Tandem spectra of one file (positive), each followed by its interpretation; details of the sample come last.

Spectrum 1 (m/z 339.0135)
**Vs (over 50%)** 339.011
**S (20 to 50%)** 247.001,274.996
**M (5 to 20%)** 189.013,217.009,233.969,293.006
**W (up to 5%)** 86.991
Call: Tentative composition C13H11N2O5S2+. Observed at 5.6 min.
Peak formulas, by exact mass: m/z 86.991 C3H3OS+; m/z 247.001 C11H7N2OS2+ loss of C2H4O4; m/z 274.996 C12H7N2O2S2+ loss of CH2O2 + H2O; m/z 293.006 C12H9N2O3S2+ loss of CH2O2; m/z 339.011 precursor

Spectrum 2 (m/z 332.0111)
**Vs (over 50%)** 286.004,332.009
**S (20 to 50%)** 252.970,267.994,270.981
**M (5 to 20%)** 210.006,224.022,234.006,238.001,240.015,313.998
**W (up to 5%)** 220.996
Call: Tentative composition C12H14NO4S3+. Observed at 5.8 min.
Peak formulas, by exact mass: m/z 267.994 C11H10NOS3+ loss of CH2O2 + H2O; m/z 286.004 C11H12NO2S3+ loss of CH2O2; m/z 313.998 C12H12NO3S3+ loss of H2O; m/z 332.009 precursor

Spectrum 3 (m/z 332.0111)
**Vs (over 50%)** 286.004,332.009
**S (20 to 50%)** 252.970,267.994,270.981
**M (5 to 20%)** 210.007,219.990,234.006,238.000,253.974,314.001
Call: Tentative composition C12H14NO4S3+. Observed at 5.8 min.
Peak formulas, by exact mass: m/z 267.994 C11H10NOS3+ loss of CH2O2 + H2O; m/z 286.004 C11H12NO2S3+ loss of CH2O2; m/z 314.001 C12H12NO3S3+ loss of H2O; m/z 332.009 precursor

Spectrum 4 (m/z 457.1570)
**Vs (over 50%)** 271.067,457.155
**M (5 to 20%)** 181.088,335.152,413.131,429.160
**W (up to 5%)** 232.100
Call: Likely formula C22H24N4O5S ([M+H]+, ion C22H25N4O5S+). A better scan would help confirm this. Observed at 5.8 min.
Peak formulas, by exact mass: m/z 232.100 C10H18NO3S+; m/z 271.067 C13H11N4OS+ loss of C9H14O4; m/z 413.131 C20H21N4O4S+ loss of C2H4O; m/z 429.160 C21H25N4O4S+ loss of CO; m/z 457.155 precursor

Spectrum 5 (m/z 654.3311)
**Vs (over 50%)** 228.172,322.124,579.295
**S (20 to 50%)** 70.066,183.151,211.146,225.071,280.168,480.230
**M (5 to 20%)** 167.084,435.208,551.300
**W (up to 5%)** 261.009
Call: Neutral losses: C2H5NO2 to 579.295. Small ions: 70.066 C4H8N+. Possible markers: 70.066 (proline immonium). Observed at 5.8 min.

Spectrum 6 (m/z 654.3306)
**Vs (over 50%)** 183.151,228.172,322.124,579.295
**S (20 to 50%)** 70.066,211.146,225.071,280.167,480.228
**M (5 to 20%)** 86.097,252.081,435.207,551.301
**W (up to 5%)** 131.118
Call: Neutral losses: C2H5NO2 to 579.295. Small ions: 86.097 C5H12N+, 70.066 C4H8N+. Possible markers: 70.066 (proline immonium). Observed at 5.9 min.

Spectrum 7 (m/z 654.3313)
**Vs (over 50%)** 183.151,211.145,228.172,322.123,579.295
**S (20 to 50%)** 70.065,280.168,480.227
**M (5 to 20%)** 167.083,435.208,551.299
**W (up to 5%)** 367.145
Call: Neutral losses: C2H5NO2 to 579.295. Small ions: 70.065 C4H8N+. Possible markers: 70.065 (proline immonium). Observed at 5.9 min.

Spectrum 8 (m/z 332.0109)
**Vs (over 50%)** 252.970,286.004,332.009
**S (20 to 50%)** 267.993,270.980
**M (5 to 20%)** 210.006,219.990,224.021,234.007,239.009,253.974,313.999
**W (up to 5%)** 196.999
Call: Tentative composition C12H14NO4S3+. Observed at 6.0 min.
Peak formulas, by exact mass: m/z 234.007 C8H12NOS3+ loss of C4H2O3; m/z 267.993 C11H10NOS3+ loss of CH2O2 + H2O; m/z 286.004 C11H12NO2S3+ loss of CH2O2; m/z 313.999 C12H12NO3S3+ loss of H2O; m/z 332.009 precursor

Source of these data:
Organism: Burkholderia cenocepacia
MS platform: impact II
Strain: C5424
Extract: C18 solid-phase extraction
Time: 48 h
Treatment: vehicle (DMSO)
Medium: SCFM2
Data set: Burkholderia trimethoprim SCFM2vsLB
Accession: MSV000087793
